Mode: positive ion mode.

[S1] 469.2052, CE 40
116.9516 (5), 161.0541 (3), 169.0496 (10, C8H9O4+), 195.1378 (5, C12H19O2+), 197.0813 (23, C10H13O4+), 247.9498 (6), 293.1060 (6), 293.1730 (100, C15H26NaO4+), 327.9814 (5), 333.1254 (5), 349.0967 (19), 365.1992 (6), 367.1070 (12)
Assignment: C21H34NaO10+; most likely C21H34O10 as [M+Na]+. No structure assigned.

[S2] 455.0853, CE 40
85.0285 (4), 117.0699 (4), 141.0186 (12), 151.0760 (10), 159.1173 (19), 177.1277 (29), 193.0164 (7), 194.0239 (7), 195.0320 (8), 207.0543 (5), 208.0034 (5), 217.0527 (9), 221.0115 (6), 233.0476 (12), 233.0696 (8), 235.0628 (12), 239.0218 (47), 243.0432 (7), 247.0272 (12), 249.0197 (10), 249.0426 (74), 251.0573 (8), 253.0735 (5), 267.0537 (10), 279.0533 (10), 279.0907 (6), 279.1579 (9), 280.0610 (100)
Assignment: Formula candidates: C18H20N2O10P+ 0.83; C20H20KN2O8+ 0.12. If right, neutral C18H19N2O10P, [M+H]+. If C18H20N2O10P+: fragment formulas: 280.0610 C16H10NO4+, 279.0907 C13H16N2O3P+, 279.0533 C12H12N2O4P+, 267.0537 C11H12N2O4P+, 253.0735 C11H14N2O3P+, 249.0426 C11H10N2O3P+, 247.0272 C11H8N2O3P+, 239.0218 C9H8N2O4P+, 233.0696 C8H14N2O4P+, 221.0115 C9H6N2O3P+, 177.1277 C12H17O+, 159.1173 C12H15+, 151.0760 C9H11O2+, 141.0186 C6H5O4+, 117.0699 C9H9+, 85.0285 C4H5O2+.

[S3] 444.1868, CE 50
73.9787 (4), 85.9747 (4), 91.9689 (3), 100.0058 (2), 125.0596 (6, C7H9O2+), 137.0597 (100, C8H9O2+), 147.9085 (4), 200.2242 (4), 218.0806 (8, C12H12NO3+), 243.7653 (4), 259.1068 (5), 261.0876 (2), 269.2234 (2), 272.1845 (4), 283.8482 (3), 301.1297 (4), 319.1401 (4, C14H23O8+), 331.8159 (4), 376.1851 (3), 405.2093 (4)
Assignment: C20H30NO10+; most likely C20H26O10 as [M+NH4]+. No structure assigned. A better scan would help confirm this.

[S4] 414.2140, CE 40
75.0751 (3), 85.0284 (3), 154.0159 (3), 157.1010 (9, C12H13+), 173.1805 (3), 179.8848 (3), 186.9761 (2), 246.2840 (3), 264.7927 (2), 289.1295 (100, C14H17N4O3+), 290.1362 (3), 293.9647 (3), 332.9074 (3), 345.3635 (2), 390.0097 (3)
Assignment: C21H28N5O4+; most likely C21H27N5O4 as [M+H]+. No structure assigned. A better scan would help confirm this.

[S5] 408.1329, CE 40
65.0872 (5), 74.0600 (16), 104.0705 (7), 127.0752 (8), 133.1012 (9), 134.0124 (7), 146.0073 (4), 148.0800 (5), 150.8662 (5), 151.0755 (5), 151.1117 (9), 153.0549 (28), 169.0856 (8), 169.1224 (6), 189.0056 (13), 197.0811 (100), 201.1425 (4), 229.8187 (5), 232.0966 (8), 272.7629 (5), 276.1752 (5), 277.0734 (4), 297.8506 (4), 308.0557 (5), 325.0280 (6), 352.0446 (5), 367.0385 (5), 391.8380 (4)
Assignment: Fragments with one fitting formula: 169.1224 C10H17O2+, 153.0549 C8H9O3+, 151.1117 C10H15O+, 151.0755 C9H11O2+, 133.1012 C10H13+, 127.0752 C7H11O2+, 104.0705 C4H10NO2+, 74.0600 C3H8NO+.

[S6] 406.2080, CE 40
79.0543 (19, C6H7+), 83.0493 (10, C5H7O+), 85.0285 (11, C4H5O2+), 93.0700 (21, C7H9+), 113.0233 (8, C5H5O3+), 125.0598 (14, C7H9O2+), 133.1013 (13, C10H13+), 135.1172 (100, C10H15+), 139.0757 (11, C8H11O2+), 141.0182 (10, C6H5O4+), 149.1328 (14, C11H17+), 177.1274 (17, C12H17O+), 202.1228 (11, C13H16NO+), 213.0550 (32, C13H9O3+), 253.0147 (8), 253.9880 (9), 254.9956 (40), 256.0034 (12), 271.9980 (7), 273.0065 (10), 283.0273 (13), 304.0392 (20), 306.0551 (35), 322.0497 (10), 332.0348 (14), 350.0451 (45), 365.0695 (15), 368.0561 (19)
Assignment: Tentative composition C18H32NO9+. This ion alone may not settle the call.

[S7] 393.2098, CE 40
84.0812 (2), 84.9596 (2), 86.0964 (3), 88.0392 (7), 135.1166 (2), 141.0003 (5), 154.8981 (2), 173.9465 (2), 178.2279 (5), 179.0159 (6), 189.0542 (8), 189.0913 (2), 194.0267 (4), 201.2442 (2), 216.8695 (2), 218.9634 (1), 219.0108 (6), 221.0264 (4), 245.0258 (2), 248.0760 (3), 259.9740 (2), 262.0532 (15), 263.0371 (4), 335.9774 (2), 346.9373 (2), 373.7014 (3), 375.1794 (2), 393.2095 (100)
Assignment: Fragments with one fitting formula: 135.1166 C10H15+, 88.0392 C3H6NO2+, 86.0964 C5H12N+, 84.0812 C5H10N+. Often a marker: 86.0964 (leucine or isoleucine immonium); isomers are possible.

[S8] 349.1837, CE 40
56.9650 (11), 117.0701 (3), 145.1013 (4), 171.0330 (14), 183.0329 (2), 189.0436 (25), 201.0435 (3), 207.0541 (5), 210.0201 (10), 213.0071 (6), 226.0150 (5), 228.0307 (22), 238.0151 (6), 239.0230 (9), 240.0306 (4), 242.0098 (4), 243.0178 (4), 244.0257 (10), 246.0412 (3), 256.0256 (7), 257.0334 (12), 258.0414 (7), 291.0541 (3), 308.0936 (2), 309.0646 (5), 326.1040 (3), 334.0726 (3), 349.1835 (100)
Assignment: Tentative composition C20H29O3S+. A better scan would help confirm this. Much of the strong signal is not assigned to this ion.

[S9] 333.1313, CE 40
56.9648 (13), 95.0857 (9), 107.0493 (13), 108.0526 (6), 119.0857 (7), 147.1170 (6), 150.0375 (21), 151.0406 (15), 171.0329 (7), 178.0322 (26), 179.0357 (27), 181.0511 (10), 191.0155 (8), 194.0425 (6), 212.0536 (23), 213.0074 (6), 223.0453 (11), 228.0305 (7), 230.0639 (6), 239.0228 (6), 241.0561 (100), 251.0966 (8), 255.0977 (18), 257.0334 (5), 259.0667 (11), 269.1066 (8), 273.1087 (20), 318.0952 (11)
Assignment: Composition C16H22NaO6+; not identified further. A better scan would help confirm this. Much of the strong signal is not assigned to this ion.

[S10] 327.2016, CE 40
81.0701 (4), 87.0444 (6, C4H7O2+), 89.0600 (100, C4H9O2+), 91.0545 (3), 93.0700 (3), 95.0858 (2), 98.9846 (6), 105.0699 (4), 107.0858 (3), 117.0702 (22, C9H9+), 119.0857 (6, C9H11+), 131.0857 (3), 133.0862 (8, C6H13O3+), 140.9665 (3), 141.0254 (23), 158.9772 (2), 159.1172 (72, C12H15+), 160.1203 (3), 161.0602 (3), 177.1276 (10, C12H17O+), 178.2281 (3), 191.0159 (5), 213.0917 (3), 214.0990 (2), 217.1081 (4), 280.9053 (2), 281.0656 (40), 282.0681 (3)
Assignment: Tentatively heptaethylene glycol, OCCOCCOCCOCCOCCOCCOCCO (C14H30O8, [M+H]+). Class: Organooxygen compounds.
Possible structures for C14H30O8 [M+H]+ (probability): heptaethylene glycol, OCCOCCOCCOCCOCCOCCOCCO: 0.62 | something else: 0.38

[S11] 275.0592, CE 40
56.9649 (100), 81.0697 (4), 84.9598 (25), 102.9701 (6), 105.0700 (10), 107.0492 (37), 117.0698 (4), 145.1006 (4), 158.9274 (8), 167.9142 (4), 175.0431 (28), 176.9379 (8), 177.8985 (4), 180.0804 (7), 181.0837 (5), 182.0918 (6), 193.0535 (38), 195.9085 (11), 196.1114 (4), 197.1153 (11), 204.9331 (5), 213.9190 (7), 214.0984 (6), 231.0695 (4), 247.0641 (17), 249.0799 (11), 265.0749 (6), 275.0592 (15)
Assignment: Reads as calcium adduct ion (CaC13H15O4+). A better scan would help confirm this.

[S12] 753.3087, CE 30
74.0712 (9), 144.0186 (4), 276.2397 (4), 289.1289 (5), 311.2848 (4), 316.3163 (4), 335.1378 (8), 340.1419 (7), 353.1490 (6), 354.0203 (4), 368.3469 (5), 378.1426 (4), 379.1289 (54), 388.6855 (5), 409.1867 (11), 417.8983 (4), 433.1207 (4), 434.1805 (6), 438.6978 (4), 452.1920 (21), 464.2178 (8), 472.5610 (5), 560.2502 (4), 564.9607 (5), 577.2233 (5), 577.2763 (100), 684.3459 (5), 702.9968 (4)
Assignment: Mass differences fit C6H8O6 to 577.2763. Fragments with one fitting formula: 74.0712 C2H8N3+.

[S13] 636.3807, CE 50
72.9979 (3), 73.0286 (100, C3H5O2+), 80.9479 (6), 88.0801 (3), 89.0597 (26, C4H9O2+ (*CCOCCO)), 101.0016 (3), 144.9445 (6), 194.9158 (6), 220.1631 (6), 238.2820 (5), 255.9028 (7), 283.0997 (6), 305.0661 (6, C15H13O7+), 322.1508 (7, C13H24NO8+), 329.2759 (6), 426.7125 (6), 456.2169 (7), 484.9576 (6), 489.4050 (6), 492.5084 (6), 549.4220 (7), 573.9275 (7)
Assignment: [M+NH4]+ of C27H54O15, probably O=C(O)CCOCCOCCOCCOCCOCCOCCOCCOCCOCCOCCOCCOCCO.
Possible structures for C27H54O15 [M+NH4]+ (probability): O=C(O)CCOCCOCCOCCOCCOCCOCCOCCOCCOCCOCCOCCOCCO: 0.72 | something else: 0.28

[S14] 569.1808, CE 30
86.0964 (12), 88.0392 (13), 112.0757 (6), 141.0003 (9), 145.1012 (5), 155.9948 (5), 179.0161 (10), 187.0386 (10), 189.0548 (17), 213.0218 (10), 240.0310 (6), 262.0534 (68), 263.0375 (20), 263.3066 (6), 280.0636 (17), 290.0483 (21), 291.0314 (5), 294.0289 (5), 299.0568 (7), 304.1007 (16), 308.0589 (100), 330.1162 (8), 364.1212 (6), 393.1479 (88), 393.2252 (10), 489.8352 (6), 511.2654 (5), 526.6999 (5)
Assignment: Formula candidates: C25H33N2O11S+ 0.18. Mass differences fit C6H8O6 to 393.1479. Fragments with one fitting formula: 145.1012 C11H13+, 112.0757 C6H10NO+, 88.0392 C3H6NO2+, 86.0964 C5H12N+.

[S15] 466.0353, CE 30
59.9736 (1), 63.9832 (2), 90.1088 (2), 151.0502 (15, C7H7N2O2+), 204.0634 (3), 205.0710 (42, C8H13O6+), 219.1371 (4), 220.0554 (3), 225.7964 (3), 231.7968 (2), 236.0353 (17), 237.1484 (3), 271.2061 (3), 290.0360 (2), 290.1396 (6), 318.7221 (3), 337.1312 (3), 352.0900 (4), 353.0981 (7), 368.0673 (7, C16H13F3N3O2S+ (loss of H2O4S)), 385.0704 (29, C16H14F3N3O3S+•), 386.0781 (100, C16H15F3N3O3S+ (loss of SO3)), 406.1776 (2), 425.1681 (3), 453.7375 (2)
Assignment: C16H15F3N3O6S2+; most likely C16H14F3N3O6S2 as [M+H]+. No structure assigned.
Possible structures for C16H14F3N3O6S2 [M+H]+ (probability): Cc1c(OCC(F)(F)F)ccnc1CSc1nc2c(OS(=O)(=O)O)ccc(O)c2[nH]1 (in silico): 0.04 | Cc1c(OCC(F)(F)F)ccnc1CSc1nc2c(OS(=O)(=O)O)c(O)ccc2[nH]1 (in silico): 0.04 | Cc1c(OCC(F)(F)F)ccnc1CSc1nc2ccc(OS(=O)(=O)O)c(O)c2[nH]1 (in silico): 0.03 | something else: 0.89

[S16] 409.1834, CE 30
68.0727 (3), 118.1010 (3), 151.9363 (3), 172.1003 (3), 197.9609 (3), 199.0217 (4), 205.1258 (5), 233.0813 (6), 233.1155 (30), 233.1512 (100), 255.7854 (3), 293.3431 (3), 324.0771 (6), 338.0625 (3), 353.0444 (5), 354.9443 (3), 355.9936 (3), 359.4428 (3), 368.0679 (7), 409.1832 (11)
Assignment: Mass differences fit C6H8O6 to 233.1512.

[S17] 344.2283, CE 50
55.0543 (9, C4H7+), 56.9648 (5), 67.0543 (5, C5H7+), 70.0651 (5), 72.0810 (100), 81.0698 (7, C6H9+), 84.9597 (7), 85.0284 (12, C4H5O2+), 87.0439 (5, C4H7O2+), 89.0599 (100, C4H9O2+), 98.0602 (39), 113.0836 (19), 118.9800 (5), 123.0438 (8, C7H7O2+), 126.0913 (7), 131.0490 (8, C9H7O+), 132.9956 (5), 133.0646 (6, C9H9O+), 133.0860 (6, C6H13O3+), 143.0815 (11), 149.0600 (20, C9H9O2+), 149.1085 (4), 154.1224 (18, C9H16NO+), 176.9853 (13), 193.0858 (8), 229.9884 (4), 242.0783 (5), 244.0393 (5)
Assignment: Tentative composition C14H34NO8+.

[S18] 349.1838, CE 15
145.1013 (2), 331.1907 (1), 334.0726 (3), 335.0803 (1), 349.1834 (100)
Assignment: Tentative composition C20H29O3S+. A better scan would help confirm this.

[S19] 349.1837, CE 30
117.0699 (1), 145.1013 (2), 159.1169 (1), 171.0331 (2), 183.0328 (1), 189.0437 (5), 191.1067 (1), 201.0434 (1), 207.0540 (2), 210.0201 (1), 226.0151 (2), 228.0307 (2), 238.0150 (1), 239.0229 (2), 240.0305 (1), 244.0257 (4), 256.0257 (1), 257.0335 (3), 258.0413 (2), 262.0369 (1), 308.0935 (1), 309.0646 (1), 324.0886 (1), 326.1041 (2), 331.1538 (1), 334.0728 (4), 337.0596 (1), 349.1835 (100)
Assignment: Tentative composition C20H29O3S+. A better scan would help confirm this.

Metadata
Organism listed for the study: Homo sapiens
Title: Recurrent unidentified spectra of human urine (consensus spectra)
